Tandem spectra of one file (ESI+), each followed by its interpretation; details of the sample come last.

add_spectrum(spectrum_id=1, precursor_mz=291.1424, MZ=[131.083,157.085,157.139,160.059,177.077,192.904,195.121,203.059,211.001,213.917,214.925,221.925,230.929,233.895,238.905,243.904,245.034,248.901,250.943,251.913,261.931,262.917,265.057,266.907,269.915,269.954,271.115,271.925,272.962,273.165,273.894,288.161,289.092,289.141,289.168,291.142], ab=[44,607,86,55,45,32,38,50,60,40,55,47,49,107,73,17,35,25,54,54,62,40,12,48,52,58,44,46,53,57,25,50,79,43,53,999], annotation=["","","","","C7H13O5+","","C8H19O5+ (loss of C3H5NaO2)","","","","","","","","","","","","","","","","","","","","","","","","","","","","","C11H24NaO7+ precursor"])
ID: Likely formula C11H24O7 ([M+Na]+, ion C11H24NaO7+). This ion alone may not settle the call. Confidence 0.80. Eluted at 0.9 min.

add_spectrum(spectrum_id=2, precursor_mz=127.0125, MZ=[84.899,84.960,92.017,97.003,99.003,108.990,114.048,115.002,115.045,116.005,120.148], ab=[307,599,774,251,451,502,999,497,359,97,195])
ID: Reads as inorganic or metal-containing ion. A better scan would help confirm this. Confidence 0.76. Eluted at 1.0 min.

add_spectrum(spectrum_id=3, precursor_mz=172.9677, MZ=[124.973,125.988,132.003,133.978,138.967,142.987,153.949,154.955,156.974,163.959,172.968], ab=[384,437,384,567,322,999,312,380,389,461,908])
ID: Reads as inorganic or metal-containing ion. A better scan would help confirm this. Confidence 0.78. Eluted at 0.8 min.

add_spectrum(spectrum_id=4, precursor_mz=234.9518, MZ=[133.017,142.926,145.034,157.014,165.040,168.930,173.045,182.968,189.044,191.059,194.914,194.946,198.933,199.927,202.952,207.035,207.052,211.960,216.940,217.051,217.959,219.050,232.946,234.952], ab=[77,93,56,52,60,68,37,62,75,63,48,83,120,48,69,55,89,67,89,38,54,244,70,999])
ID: Reads as inorganic or metal-containing ion. A better scan would help confirm this. Confidence 0.78. Eluted at 0.8 min.

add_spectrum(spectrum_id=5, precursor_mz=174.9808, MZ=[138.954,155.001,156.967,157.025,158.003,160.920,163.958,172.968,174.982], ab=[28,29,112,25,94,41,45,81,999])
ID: Reads as inorganic or metal-containing ion. Confidence 0.80. Eluted at 0.9 min.

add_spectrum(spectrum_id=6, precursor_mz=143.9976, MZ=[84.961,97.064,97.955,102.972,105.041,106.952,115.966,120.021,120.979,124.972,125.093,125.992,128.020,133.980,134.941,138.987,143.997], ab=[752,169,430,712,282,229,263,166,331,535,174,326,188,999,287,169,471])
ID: Reads as inorganic or metal-containing ion. Confidence 0.80. Eluted at 0.9 min.

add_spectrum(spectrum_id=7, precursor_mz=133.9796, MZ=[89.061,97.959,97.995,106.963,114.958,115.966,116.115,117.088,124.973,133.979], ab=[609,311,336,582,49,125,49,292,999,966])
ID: Reads as inorganic or metal-containing ion. A better scan would help confirm this. Confidence 0.69. Eluted at 0.9 min.

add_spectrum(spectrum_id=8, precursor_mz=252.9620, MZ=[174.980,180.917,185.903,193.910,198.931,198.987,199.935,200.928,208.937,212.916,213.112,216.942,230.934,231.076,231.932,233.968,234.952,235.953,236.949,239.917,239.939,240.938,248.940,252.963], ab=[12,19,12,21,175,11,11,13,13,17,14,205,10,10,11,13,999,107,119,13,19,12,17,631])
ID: Reads as inorganic or metal-containing ion. Confidence 0.80. Eluted at 0.9 min.

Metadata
Source: Homo sapiens
MS platform: maXis
Preparation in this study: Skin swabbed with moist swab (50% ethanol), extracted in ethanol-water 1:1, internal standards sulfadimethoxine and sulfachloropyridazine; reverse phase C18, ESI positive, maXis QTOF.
Method: C18 reverse phase, ESI positive, maXis
Extract: ethanol-water 1:1
Material: facial skin swab
Clinical group: healthy
Data set: Shiseido skin samples
Accession: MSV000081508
